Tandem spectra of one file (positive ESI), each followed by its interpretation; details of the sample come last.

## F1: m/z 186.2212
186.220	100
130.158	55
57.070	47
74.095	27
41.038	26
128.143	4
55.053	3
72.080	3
The ion is C12H28N+. Class: Organonitrogen compounds.
Fragment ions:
- 186.220 = precursor
- 128.143 = C8H18N+
- 74.095 = C4H12N+
- 72.080 = C4H10N+
- 57.070 = C4H9+
- 41.038 = C3H5+

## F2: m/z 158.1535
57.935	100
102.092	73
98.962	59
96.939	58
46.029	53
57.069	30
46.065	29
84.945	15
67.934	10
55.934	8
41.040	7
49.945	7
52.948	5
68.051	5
Tentative composition C9H20NO+. This spectrum alone may not be enough to confirm it. Much of the strong signal is not assigned to this ion.

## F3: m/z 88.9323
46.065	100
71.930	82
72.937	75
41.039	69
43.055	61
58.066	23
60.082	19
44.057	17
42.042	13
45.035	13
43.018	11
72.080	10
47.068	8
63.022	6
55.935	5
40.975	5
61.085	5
Probably not a sample metabolite as such: iron adduct ion, FeHO2+.

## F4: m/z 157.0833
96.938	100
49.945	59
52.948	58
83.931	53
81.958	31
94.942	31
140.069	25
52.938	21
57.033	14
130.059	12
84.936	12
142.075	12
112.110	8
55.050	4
Likely inorganic or metal-containing ion. This scan alone may not settle the call.

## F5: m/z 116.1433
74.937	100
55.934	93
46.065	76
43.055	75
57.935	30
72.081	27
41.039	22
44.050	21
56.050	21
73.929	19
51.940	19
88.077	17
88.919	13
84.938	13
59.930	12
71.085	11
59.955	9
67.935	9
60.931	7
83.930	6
Ion C7H18N+, likely [M+H]+ of C7H17N; structure open. Much of the strong signal is not assigned to this ion.

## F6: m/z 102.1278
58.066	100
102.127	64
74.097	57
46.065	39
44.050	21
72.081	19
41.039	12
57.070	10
[M+H]+ of C6H15N, probably Triethylamine, CCN(CC)CC.
Fragment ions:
- 102.127 = precursor
- 74.097 = C4H12N+
- 72.081 = C4H10N+
- 58.066 = C3H8N+
- 57.070 = C4H9+
- 46.065 = C2H8N+
- 44.050 = C2H6N+
- 41.039 = C3H5+
Chance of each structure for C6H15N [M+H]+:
- 80% Triethylamine, CCN(CC)CC
- 20% not listed

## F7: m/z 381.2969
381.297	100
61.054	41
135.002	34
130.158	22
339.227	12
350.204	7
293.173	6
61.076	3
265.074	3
Low-mass fragments fit 130.158 C8H20N+, 61.076 C2H9N2+.

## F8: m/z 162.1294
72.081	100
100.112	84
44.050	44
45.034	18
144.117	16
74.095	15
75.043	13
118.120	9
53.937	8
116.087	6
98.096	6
Low-mass fragments fit 100.112 C6H14N+, 74.095 C4H12N+, 72.081 C4H10N+, 44.050 C2H6N+.

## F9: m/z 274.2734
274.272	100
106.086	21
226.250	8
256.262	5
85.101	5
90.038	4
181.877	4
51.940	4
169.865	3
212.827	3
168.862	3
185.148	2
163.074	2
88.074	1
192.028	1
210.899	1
The ion is C16H36NO2+.
Fragment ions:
- 274.272 = precursor
- 256.262 = C16H34NO+
- 106.086 = C4H12NO2+
- 88.074 = C4H10NO+
- 85.101 = C6H13+
Chance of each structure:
- 30% Palmitic acid, CCCCCCCCCCCCCCCC(=O)O as [M+NH4]+
- 10% Lauryldiethanolamine, CCCCCCCCCCCCN(CCO)CCO as [M+H]+
- 7% Dodecyl isobutyrate, CCCCCCCCCCCCOC(=O)C(C)C as [M+NH4]+
- 53% not listed

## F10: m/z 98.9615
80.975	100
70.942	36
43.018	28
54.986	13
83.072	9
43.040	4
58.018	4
Likely inorganic or metal-containing ion.

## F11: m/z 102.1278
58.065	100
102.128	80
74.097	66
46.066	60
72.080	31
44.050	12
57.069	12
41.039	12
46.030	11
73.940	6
[M+H]+ of C6H15N, probably Triethylamine, CCN(CC)CC. Class: Organonitrogen compounds.
Fragment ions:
- 102.128 = precursor
- 74.097 = C4H12N+
- 72.080 = C4H10N+
- 58.065 = C3H8N+
- 57.069 = C4H9+
- 46.066 = C2H8N+
- 44.050 = C2H6N+
- 41.039 = C3H5+
Chance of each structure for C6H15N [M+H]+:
- 80% Triethylamine, CCN(CC)CC
- 20% not listed

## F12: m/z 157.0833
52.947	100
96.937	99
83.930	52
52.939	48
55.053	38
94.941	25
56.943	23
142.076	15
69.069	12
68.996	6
Likely inorganic or metal-containing ion.

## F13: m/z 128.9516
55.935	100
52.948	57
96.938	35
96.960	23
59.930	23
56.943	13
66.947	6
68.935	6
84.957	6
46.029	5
Likely inorganic or metal-containing ion.

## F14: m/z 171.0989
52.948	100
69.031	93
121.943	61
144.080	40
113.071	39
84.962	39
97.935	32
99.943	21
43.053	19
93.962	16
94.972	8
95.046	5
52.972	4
Low-mass fragments fit 113.071 C5H9N2O+.

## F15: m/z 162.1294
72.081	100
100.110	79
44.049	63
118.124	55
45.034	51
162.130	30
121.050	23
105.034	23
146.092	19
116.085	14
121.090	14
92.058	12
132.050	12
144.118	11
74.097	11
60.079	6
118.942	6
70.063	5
Losses from the precursor: H2O to 144.118. Low-mass fragments fit 74.097 C4H12N+, 72.081 C4H10N+, 44.049 C2H6N+.

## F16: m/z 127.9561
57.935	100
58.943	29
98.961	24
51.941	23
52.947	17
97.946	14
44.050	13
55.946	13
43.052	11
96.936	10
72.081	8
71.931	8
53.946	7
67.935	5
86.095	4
Likely inorganic or metal-containing ion.

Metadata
Organism or sample type: Homo sapiens
Acquired on: 6545 Q-TOF LC/MS
Study: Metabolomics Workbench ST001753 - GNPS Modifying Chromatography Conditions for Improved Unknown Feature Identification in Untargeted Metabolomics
Keywords: GNPS
